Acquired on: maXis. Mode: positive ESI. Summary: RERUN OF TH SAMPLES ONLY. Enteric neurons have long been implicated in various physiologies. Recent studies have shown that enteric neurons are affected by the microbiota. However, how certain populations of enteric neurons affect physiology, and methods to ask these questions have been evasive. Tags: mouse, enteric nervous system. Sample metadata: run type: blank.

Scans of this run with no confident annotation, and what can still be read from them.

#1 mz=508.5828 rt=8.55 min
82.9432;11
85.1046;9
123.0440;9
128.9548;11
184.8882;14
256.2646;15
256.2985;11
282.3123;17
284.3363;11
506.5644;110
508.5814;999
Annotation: Best ion formula, uncertain: C35H74N+. A better scan would help confirm this.

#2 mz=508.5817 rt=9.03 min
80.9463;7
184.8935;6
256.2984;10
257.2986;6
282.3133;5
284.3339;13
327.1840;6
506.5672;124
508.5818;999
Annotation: Best ion formula, uncertain: C35H74N+.

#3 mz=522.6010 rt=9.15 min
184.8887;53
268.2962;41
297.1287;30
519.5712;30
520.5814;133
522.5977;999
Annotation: Best ion formula, uncertain: C36H76N+. A better scan would help confirm this.

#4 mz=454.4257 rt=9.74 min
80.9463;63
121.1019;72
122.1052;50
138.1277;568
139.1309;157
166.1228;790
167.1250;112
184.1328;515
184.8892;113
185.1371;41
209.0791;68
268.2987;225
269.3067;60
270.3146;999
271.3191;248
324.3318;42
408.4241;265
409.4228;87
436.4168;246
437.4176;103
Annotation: [M+H]+ of C28H55NO3; a weak lead is 10-(octadecylamino)-10-oxodecanoic acid, CCCCCCCCCCCCCCCCCCNC(=O)CCCCCCCCC(=O)O or something close to it. Estimated probability 0.69.
Possible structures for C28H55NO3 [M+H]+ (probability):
10-(octadecylamino)-10-oxodecanoic acid, CCCCCCCCCCCCCCCCCCNC(=O)CCCCCCCCC(=O)O, p=0.69
other, p=0.31
Peaks:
121.1019 C9H13+
138.1277 C9H16N+
166.1228 C10H16NO+
184.1328 C10H18NO2+
268.2987 C18H38N+
270.3146 C18H40N+
436.4168 C28H54NO2+ loss of H2O

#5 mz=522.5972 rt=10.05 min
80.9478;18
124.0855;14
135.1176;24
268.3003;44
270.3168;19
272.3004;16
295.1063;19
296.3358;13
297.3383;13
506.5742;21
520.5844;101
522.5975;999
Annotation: Best ion formula, uncertain: C36H76N+.

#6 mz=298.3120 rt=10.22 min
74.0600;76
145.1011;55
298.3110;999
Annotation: Ion formula C19H40NO+; adduct and structure open. A better scan would help confirm this. Estimated probability 0.92.
Possible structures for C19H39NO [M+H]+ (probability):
Tridemorph, CCCCCCCCCCCCCN1CC(C)OC(C)C1, p=0.30
N-heptadecylacetamide, CCCCCCCCCCCCCCCCCNC(C)=O, p=0.04
other, p=0.66
Peaks:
74.0600 C3H8NO+
298.3110 precursor

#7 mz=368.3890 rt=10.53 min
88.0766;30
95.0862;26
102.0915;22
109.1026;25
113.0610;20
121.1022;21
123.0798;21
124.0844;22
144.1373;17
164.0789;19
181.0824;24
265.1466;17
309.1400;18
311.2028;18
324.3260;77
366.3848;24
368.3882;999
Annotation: Best ion formula, uncertain: C24H50NO+. A better scan would help confirm this.

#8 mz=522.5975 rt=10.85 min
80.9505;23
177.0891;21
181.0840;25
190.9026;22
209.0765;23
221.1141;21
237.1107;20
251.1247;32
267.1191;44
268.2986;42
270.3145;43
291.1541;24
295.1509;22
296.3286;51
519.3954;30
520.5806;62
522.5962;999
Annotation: Best ion formula, uncertain: C36H76N+.

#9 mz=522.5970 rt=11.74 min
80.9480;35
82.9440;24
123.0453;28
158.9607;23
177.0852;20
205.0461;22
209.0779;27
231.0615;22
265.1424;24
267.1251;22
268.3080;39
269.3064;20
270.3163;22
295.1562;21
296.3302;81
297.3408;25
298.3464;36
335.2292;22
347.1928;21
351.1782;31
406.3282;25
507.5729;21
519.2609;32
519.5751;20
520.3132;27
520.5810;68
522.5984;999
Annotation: Best ion formula, uncertain: C36H76N+.
